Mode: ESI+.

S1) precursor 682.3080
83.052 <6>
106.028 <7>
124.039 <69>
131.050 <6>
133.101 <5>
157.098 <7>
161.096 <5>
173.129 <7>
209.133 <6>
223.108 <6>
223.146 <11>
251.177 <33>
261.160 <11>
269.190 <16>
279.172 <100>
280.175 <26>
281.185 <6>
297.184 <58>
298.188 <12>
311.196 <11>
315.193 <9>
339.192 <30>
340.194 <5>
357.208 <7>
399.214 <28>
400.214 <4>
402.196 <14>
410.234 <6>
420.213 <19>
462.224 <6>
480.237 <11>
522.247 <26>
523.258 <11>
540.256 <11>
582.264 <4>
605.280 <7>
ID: Formula candidates: C33H48NO14+, score 0.21. Observed at 330 s.

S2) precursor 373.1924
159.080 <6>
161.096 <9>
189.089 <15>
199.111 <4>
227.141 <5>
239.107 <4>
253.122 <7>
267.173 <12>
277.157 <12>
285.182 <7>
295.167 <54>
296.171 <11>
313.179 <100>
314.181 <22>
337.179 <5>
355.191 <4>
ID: Formula candidates: C22H30O3P+, score 0.75. Observed at 331 s.

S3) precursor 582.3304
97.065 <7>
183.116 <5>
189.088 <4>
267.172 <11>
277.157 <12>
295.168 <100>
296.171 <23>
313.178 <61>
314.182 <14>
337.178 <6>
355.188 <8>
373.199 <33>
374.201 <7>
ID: Peaks explained: 313.178 C20H25O3+, 295.168 C20H23O2+. C30H48NO10+; most likely C30H44O10 as [M+NH4]+. No structure assigned. Estimated probability 0.82. Observed at 332 s.

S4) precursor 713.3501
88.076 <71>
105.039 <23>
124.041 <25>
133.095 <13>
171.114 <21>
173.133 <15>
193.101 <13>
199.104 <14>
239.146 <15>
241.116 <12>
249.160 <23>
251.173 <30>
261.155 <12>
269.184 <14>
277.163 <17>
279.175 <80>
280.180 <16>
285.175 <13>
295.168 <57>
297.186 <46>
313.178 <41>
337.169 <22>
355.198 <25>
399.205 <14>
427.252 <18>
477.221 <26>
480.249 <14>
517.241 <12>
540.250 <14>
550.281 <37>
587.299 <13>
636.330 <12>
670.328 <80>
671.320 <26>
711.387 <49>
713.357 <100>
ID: By mass alone: 133.095 C5H13N2O2+, 88.076 C4H10NO+. Observed at 333 s.

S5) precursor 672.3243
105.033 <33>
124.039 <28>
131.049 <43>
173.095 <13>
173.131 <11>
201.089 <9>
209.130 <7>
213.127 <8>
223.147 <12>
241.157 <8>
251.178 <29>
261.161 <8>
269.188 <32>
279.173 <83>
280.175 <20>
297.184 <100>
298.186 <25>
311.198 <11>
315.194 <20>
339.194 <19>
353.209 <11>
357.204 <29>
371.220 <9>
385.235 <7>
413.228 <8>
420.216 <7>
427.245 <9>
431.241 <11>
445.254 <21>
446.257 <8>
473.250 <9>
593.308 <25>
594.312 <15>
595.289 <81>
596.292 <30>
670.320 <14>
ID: Formula candidates: C32H50NO14+, score 0.21. Observed at 335 s.

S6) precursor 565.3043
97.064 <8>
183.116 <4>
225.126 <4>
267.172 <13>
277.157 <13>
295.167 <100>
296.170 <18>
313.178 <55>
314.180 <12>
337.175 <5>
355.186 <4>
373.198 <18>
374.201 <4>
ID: Tentative composition C30H45O10+. Another ion of the same compound would help confirm this. Estimated probability 0.57. Observed at 336 s.

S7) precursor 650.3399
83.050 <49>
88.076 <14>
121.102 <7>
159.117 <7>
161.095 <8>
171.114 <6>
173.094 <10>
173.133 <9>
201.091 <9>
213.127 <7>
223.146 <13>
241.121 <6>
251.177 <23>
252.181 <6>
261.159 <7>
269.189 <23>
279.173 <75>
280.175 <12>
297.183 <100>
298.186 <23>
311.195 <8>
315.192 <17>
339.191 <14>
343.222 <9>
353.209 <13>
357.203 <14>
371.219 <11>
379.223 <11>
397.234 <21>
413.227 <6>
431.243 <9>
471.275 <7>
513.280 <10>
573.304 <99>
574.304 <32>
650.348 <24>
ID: By mass alone: 121.102 C9H13+, 88.076 C4H10NO+. Formula candidates: C30H52NO14+, score 0.20. Observed at 336 s.

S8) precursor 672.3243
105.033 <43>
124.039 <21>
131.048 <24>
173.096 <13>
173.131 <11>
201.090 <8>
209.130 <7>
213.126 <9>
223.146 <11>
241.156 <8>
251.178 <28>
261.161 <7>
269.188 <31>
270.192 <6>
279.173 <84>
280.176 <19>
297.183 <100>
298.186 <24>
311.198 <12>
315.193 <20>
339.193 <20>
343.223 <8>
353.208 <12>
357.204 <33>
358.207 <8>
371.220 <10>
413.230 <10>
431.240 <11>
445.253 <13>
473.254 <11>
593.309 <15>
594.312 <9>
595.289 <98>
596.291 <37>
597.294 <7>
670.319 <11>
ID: Formula candidates: C32H50NO14+, score 0.23. Observed at 337 s.

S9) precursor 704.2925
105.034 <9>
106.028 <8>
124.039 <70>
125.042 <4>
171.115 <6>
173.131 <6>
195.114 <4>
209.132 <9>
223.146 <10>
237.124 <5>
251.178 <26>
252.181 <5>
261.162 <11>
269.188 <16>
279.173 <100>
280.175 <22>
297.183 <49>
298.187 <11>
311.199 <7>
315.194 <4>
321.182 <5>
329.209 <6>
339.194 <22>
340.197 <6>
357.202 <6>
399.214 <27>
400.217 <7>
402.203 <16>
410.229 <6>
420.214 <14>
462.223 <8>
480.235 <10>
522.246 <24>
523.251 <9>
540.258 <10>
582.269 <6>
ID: Formula candidates: C35H46NO14+, score 0.12. Observed at 337 s.

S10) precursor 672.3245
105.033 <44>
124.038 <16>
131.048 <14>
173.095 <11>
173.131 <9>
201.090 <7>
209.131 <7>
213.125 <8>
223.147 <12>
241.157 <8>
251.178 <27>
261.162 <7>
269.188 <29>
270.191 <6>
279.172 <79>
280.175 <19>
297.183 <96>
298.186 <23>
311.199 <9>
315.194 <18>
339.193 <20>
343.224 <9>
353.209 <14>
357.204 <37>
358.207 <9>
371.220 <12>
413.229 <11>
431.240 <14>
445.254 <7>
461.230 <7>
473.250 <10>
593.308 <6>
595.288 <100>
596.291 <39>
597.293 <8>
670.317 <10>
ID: Formula candidates: C32H50NO14+, score 0.19. Observed at 338 s.

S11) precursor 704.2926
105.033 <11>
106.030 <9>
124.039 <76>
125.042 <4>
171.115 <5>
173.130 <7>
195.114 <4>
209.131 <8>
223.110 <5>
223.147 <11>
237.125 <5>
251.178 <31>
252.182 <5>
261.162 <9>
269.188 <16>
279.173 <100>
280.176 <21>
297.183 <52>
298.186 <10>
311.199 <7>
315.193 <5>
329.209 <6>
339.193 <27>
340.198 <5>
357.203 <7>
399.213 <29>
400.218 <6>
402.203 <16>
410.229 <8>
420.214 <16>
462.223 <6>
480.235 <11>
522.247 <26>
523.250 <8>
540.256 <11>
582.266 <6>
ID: Formula candidates: C35H46NO14+, score 0.14. Observed at 338 s.

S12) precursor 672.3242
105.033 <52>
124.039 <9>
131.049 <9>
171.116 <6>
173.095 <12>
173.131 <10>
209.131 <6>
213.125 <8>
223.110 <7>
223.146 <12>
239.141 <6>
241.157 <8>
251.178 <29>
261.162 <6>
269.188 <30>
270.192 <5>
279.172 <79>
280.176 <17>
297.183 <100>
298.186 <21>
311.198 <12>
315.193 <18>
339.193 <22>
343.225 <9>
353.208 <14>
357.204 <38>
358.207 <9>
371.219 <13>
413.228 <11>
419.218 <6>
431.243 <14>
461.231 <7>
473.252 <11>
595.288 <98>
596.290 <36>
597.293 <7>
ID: Formula candidates: C32H50NO14+, score 0.21. Observed at 341 s.

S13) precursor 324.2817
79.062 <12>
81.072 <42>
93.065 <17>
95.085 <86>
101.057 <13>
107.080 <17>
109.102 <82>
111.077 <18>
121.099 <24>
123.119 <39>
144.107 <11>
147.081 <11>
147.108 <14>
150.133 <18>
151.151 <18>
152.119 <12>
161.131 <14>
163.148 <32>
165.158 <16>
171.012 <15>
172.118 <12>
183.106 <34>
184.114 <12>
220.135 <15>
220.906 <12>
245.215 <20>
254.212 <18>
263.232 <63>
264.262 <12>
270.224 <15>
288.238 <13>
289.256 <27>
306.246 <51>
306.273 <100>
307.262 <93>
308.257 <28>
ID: Neutral losses: H2O to 306.273, C2H4O2 to 264.262. By mass alone: 109.102 C8H13+, 107.080 C3H11N2O2+. Observed at 341 s.

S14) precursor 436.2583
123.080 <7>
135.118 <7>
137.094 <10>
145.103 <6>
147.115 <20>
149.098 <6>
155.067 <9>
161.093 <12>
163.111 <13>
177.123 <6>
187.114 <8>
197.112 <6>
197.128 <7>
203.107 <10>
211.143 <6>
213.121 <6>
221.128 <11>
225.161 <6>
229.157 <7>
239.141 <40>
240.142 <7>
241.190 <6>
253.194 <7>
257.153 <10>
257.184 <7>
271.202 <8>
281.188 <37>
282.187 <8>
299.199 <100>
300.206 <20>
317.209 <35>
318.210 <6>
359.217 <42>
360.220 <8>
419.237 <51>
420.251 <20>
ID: Tentative composition C20H38NO9+. This spectrum alone may not be enough to confirm it. Some main peaks are unassigned, so the spectrum may be mixed. Observed at 342 s.

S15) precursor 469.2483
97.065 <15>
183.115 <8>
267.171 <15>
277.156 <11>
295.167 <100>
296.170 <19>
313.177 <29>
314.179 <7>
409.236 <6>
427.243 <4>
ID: Formula candidates: C28H38O4P+, score 0.77. If right, neutral C28H37O4P, [M+H]+. Assuming C28H38O4P+: main product ions: 427.243 C26H36O3P+, 97.065 C6H9O+. Observed at 344 s.

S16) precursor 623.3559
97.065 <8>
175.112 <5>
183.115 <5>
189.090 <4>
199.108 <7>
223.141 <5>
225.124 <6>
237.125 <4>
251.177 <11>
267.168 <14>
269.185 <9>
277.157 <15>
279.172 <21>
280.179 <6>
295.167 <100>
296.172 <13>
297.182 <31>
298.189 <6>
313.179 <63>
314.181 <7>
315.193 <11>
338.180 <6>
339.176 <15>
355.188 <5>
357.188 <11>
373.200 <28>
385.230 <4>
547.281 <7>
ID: Tentative composition C32H51N2O10+. Another ion of the same compound would help confirm this. Estimated probability 0.66. Observed at 345 s.

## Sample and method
Source given for the study: eudicotyledons
Mass spectrometer: Maxis II q-TOF
Preparation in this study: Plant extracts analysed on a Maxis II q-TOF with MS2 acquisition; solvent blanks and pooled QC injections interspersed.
Material: stem
Study: Various plant parts
Tags: Euphorbia, LC-MS
